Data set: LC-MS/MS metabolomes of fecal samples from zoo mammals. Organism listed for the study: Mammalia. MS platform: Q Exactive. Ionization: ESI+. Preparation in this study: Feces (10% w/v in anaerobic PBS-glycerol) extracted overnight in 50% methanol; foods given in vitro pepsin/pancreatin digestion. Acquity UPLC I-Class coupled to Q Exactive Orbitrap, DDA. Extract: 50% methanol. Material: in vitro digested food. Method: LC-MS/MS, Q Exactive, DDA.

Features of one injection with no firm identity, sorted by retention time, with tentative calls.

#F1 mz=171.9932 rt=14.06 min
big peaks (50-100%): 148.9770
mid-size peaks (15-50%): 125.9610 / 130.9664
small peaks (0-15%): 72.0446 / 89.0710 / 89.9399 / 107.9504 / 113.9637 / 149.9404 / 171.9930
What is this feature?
Likely inorganic or metal-containing ion.

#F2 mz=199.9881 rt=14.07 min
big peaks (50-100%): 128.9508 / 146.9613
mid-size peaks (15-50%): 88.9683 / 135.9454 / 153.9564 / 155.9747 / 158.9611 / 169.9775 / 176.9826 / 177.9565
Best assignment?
Likely inorganic or metal-containing ion.

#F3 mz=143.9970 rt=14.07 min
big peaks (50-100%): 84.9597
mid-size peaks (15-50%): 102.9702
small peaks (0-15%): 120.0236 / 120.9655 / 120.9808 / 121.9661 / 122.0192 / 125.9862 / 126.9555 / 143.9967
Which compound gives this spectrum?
Likely inorganic or metal-containing ion. A better scan would help confirm this.

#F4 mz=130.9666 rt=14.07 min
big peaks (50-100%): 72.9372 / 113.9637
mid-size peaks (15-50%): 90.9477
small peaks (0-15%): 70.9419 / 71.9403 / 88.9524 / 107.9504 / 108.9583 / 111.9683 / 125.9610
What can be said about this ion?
Likely inorganic or metal-containing ion.

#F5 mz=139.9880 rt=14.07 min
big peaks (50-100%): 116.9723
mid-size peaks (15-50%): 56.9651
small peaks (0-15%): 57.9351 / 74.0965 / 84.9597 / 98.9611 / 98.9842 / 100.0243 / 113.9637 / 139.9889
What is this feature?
Likely inorganic or metal-containing ion.

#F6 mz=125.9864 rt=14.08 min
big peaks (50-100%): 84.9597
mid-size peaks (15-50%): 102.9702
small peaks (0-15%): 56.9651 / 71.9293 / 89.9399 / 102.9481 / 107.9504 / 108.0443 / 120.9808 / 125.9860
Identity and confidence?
Likely inorganic or metal-containing ion.

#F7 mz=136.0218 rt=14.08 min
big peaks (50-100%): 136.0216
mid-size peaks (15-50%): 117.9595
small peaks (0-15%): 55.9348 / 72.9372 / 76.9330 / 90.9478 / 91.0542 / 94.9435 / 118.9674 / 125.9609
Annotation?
Likely inorganic or metal-containing ion.

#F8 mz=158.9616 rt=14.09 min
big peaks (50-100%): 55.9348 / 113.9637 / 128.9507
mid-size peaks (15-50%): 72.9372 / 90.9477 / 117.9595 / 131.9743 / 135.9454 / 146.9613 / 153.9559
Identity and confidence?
Likely inorganic or metal-containing ion.

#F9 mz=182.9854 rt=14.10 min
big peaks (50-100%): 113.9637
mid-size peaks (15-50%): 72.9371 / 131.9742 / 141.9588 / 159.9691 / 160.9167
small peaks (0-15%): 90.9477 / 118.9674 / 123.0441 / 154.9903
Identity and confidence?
Likely inorganic or metal-containing ion.

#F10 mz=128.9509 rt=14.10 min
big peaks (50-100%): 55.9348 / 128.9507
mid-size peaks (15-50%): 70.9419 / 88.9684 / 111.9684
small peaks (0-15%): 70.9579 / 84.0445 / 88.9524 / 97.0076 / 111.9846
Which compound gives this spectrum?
Likely inorganic or metal-containing ion.

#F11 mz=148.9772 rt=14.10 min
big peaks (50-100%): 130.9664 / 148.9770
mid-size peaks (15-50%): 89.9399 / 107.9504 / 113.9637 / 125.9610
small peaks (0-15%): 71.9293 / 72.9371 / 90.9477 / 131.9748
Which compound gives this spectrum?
Likely inorganic or metal-containing ion.

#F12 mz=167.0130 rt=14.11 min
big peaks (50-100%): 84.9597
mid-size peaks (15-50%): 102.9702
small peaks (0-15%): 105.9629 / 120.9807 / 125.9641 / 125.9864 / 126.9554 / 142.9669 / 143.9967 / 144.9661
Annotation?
Likely inorganic or metal-containing ion.

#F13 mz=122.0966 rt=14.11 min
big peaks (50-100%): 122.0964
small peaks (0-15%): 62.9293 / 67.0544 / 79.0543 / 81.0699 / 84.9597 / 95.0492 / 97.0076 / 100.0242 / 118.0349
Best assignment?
Ion formula probably C8H12N+. The call may need more than this one scan.

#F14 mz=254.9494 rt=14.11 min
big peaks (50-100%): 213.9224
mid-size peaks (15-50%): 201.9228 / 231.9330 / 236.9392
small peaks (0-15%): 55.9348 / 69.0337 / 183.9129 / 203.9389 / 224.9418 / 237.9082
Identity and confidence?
Likely inorganic or metal-containing ion.

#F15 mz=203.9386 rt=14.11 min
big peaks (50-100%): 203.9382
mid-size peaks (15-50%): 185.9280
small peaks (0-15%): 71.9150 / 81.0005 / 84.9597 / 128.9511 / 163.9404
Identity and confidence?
Likely inorganic or metal-containing ion.
